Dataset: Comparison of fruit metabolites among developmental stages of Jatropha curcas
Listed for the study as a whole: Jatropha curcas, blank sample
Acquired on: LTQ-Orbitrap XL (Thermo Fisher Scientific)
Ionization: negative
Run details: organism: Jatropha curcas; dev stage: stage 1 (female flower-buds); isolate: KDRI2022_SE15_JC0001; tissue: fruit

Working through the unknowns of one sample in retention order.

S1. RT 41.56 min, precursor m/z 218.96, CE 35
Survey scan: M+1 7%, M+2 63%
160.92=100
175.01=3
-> The ion is C8H5Cl2O3-. This scan alone may not settle the call.

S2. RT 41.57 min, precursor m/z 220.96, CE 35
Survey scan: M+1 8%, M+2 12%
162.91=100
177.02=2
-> The ion is C8H5Cl2O3-. The selected precursor is its M+2 isotope peak.

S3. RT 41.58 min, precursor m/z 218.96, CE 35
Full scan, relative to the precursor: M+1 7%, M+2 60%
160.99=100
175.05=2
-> Tentative composition C8H5Cl2O3-. This scan alone may not settle the call.

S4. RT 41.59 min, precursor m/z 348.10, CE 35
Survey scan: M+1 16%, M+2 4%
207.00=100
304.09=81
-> Tentative composition C16H18N3O4S-. This scan alone may not settle the call.

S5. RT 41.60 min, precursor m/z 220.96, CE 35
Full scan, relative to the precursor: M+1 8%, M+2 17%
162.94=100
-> Tentative composition C8H5Cl2O3-. The selected precursor is its M+2 isotope peak.

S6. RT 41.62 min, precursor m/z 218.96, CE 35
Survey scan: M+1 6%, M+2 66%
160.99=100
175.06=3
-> The ion is C8H5Cl2O3-. This scan alone may not settle the call.

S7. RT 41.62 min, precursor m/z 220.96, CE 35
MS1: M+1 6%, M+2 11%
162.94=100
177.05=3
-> [M-H]- of C8H6Cl2O3; best candidate, uncertain: 2,4-Dichlorophenoxyacetic acid, O=C(O)COc1ccc(Cl)cc1Cl. Likely class: Benzene and substituted derivatives. The selected precursor is its M+2 isotope peak.

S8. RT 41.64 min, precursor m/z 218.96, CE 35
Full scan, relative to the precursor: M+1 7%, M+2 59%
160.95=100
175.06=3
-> The ion is C8H5Cl2O3-. This scan alone may not settle the call.

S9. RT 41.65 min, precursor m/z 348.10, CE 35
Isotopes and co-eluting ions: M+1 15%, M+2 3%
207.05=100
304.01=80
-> [M-H]- of C16H19N3O4S; a weak lead is Ampicillin, CC1(C)SC2C(NC(=O)C(N)c3ccccc3)C(=O)N2C1C(=O)O or something close to it. This scan alone may not settle the call.
Ranked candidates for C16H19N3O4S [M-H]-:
- Ampicillin, CC1(C)SC2C(NC(=O)C(N)c3ccccc3)C(=O)N2C1C(=O)O 56%
- CC1(C)SC2CN(NC(=O)Cc3ccccc3)C(=O)N2C1C(=O)O 6%
- Penicillin T, CC1(C)SC2C(NC(=O)Cc3ccc(N)cc3)C(=O)N2C1C(=O)O 6%
- cephradine, CC1=C(C(=O)O)N2C(=O)C(NC(=O)C(N)C3=CCC=CC3)C2SC1 4%
- other 28%

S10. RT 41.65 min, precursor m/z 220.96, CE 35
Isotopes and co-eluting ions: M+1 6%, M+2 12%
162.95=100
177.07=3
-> The ion is C8H5Cl2O3-. The selected precursor is its M+2 isotope peak.

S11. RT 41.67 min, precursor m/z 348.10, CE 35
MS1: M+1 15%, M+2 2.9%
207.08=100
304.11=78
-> Tentative composition C16H18N3O4S-. This scan alone may not settle the call.

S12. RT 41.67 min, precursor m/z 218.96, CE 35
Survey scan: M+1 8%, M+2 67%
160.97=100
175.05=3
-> Tentative composition C8H5Cl2O3-.

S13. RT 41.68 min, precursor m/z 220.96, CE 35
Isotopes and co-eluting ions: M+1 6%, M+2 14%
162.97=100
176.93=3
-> The ion is C8H5Cl2O3-. The selected precursor is its M+2 isotope peak.

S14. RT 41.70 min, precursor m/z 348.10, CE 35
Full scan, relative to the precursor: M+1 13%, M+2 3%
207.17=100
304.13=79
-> Tentative composition C16H18N3O4S-. This scan alone may not settle the call.

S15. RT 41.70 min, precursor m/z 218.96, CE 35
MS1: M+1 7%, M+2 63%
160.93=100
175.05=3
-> Tentative composition C8H5Cl2O3-.

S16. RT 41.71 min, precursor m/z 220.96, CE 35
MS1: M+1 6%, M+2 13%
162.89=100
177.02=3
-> Tentative composition C8H5Cl2O3-. The selected precursor is its M+2 isotope peak.

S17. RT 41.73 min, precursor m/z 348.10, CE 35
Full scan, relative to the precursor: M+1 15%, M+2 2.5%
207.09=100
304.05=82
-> [M-H]- of C16H19N3O4S; a weak lead is Ampicillin, CC1(C)SC2C(NC(=O)C(N)c3ccccc3)C(=O)N2C1C(=O)O or something close to it. This scan alone may not settle the call.
Ranked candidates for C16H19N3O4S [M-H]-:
- Ampicillin, CC1(C)SC2C(NC(=O)C(N)c3ccccc3)C(=O)N2C1C(=O)O 56%
- CC1(C)SC2CN(NC(=O)Cc3ccccc3)C(=O)N2C1C(=O)O 6%
- Penicillin T, CC1(C)SC2C(NC(=O)Cc3ccc(N)cc3)C(=O)N2C1C(=O)O 6%
- cephradine, CC1=C(C(=O)O)N2C(=O)C(NC(=O)C(N)C3=CCC=CC3)C2SC1 4%
- other 28%

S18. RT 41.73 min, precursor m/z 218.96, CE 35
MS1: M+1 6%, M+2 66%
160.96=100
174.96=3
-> [M-H]- of C8H6Cl2O3; a weak lead is 2,4-Dichlorophenoxyacetic acid, O=C(O)COc1ccc(Cl)cc1Cl or something close to it. Likely class: Benzene and substituted derivatives.
Ranked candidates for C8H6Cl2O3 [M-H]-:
- 2,4-Dichlorophenoxyacetic acid, O=C(O)COc1ccc(Cl)cc1Cl 47%
- 3,4-dichlorophenoxyacetic acid, O=C(O)COc1ccc(Cl)c(Cl)c1 4%
- other 49%

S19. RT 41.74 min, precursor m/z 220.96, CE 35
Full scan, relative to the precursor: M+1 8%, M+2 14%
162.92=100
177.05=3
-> The ion is C8H5Cl2O3-. The selected precursor is its M+2 isotope peak.

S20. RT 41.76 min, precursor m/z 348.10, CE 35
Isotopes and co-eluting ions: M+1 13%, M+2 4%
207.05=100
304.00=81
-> [M-H]- of C16H19N3O4S; a weak lead is Ampicillin, CC1(C)SC2C(NC(=O)C(N)c3ccccc3)C(=O)N2C1C(=O)O or something close to it. This scan alone may not settle the call.
Ranked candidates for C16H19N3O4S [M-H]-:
- Ampicillin, CC1(C)SC2C(NC(=O)C(N)c3ccccc3)C(=O)N2C1C(=O)O 56%
- CC1(C)SC2CN(NC(=O)Cc3ccccc3)C(=O)N2C1C(=O)O 6%
- Penicillin T, CC1(C)SC2C(NC(=O)Cc3ccc(N)cc3)C(=O)N2C1C(=O)O 6%
- cephradine, CC1=C(C(=O)O)N2C(=O)C(NC(=O)C(N)C3=CCC=CC3)C2SC1 4%
- other 28%

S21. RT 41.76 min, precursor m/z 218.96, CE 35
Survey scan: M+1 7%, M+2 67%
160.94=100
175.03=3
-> Tentative composition C8H5Cl2O3-.

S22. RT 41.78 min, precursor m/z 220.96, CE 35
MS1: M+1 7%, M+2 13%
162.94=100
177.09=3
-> The ion is C8H5Cl2O3-. The selected precursor is its M+2 isotope peak.

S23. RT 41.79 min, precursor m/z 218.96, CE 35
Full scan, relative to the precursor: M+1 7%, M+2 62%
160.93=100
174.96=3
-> Tentative composition C8H5Cl2O3-.

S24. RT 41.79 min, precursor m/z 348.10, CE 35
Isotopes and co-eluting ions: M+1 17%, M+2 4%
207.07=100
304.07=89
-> [M-H]- of C16H19N3O4S; a weak lead is Ampicillin, CC1(C)SC2C(NC(=O)C(N)c3ccccc3)C(=O)N2C1C(=O)O or something close to it. This scan alone may not settle the call.
Ranked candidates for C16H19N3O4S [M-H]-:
- Ampicillin, CC1(C)SC2C(NC(=O)C(N)c3ccccc3)C(=O)N2C1C(=O)O 56%
- CC1(C)SC2CN(NC(=O)Cc3ccccc3)C(=O)N2C1C(=O)O 6%
- Penicillin T, CC1(C)SC2C(NC(=O)Cc3ccc(N)cc3)C(=O)N2C1C(=O)O 6%
- cephradine, CC1=C(C(=O)O)N2C(=O)C(NC(=O)C(N)C3=CCC=CC3)C2SC1 4%
- other 28%

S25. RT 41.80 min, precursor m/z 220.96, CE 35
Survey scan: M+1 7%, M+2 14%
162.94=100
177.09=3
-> The ion is C8H5Cl2O3-. The selected precursor is its M+2 isotope peak.

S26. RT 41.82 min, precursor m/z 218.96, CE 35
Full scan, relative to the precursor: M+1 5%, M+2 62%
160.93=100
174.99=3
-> The ion is C8H5Cl2O3-. This scan alone may not settle the call.

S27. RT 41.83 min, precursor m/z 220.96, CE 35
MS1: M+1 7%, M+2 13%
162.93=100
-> The ion is C8H5Cl2O3-. The selected precursor is its M+2 isotope peak.

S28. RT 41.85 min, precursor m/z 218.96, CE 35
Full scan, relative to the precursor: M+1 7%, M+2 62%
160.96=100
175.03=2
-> The ion is C8H5Cl2O3-.

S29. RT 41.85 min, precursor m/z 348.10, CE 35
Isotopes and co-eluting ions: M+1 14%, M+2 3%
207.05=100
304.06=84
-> [M-H]- of C16H19N3O4S; a weak lead is Ampicillin, CC1(C)SC2C(NC(=O)C(N)c3ccccc3)C(=O)N2C1C(=O)O or something close to it. This scan alone may not settle the call.
Ranked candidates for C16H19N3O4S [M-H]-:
- Ampicillin, CC1(C)SC2C(NC(=O)C(N)c3ccccc3)C(=O)N2C1C(=O)O 56%
- CC1(C)SC2CN(NC(=O)Cc3ccccc3)C(=O)N2C1C(=O)O 6%
- Penicillin T, CC1(C)SC2C(NC(=O)Cc3ccc(N)cc3)C(=O)N2C1C(=O)O 6%
- cephradine, CC1=C(C(=O)O)N2C(=O)C(NC(=O)C(N)C3=CCC=CC3)C2SC1 4%
- other 28%

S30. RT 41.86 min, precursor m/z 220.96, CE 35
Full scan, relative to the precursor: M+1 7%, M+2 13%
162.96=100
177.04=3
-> The ion is C8H5Cl2O3-. The selected precursor is its M+2 isotope peak.

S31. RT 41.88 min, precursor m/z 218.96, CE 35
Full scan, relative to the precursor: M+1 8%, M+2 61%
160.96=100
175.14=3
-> The ion is C8H5Cl2O3-. This scan alone may not settle the call.

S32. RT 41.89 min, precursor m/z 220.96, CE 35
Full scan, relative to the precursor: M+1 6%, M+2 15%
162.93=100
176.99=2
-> The ion is C8H5Cl2O3-. The selected precursor is its M+2 isotope peak.

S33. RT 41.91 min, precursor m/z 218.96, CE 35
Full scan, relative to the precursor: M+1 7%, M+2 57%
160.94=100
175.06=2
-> Tentative composition C8H5Cl2O3-.

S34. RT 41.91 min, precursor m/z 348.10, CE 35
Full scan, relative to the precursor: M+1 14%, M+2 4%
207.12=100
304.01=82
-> Tentative composition C16H18N3O4S-. This scan alone may not settle the call.
